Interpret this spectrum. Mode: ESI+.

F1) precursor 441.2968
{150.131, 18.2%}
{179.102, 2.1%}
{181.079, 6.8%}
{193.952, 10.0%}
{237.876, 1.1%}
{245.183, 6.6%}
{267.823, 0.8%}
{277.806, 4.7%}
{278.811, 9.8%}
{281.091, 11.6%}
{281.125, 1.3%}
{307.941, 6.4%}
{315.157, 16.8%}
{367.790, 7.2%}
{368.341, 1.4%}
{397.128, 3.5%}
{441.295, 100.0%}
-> Best ion formula, uncertain: C26H42NaO4+. This scan alone may not settle the call. Retention time: 18.9 min.

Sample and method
Organism: Homo sapiens
Acquired on: 6545 Q-TOF LC/MS
Run details: dose: 2 uL injection
Title: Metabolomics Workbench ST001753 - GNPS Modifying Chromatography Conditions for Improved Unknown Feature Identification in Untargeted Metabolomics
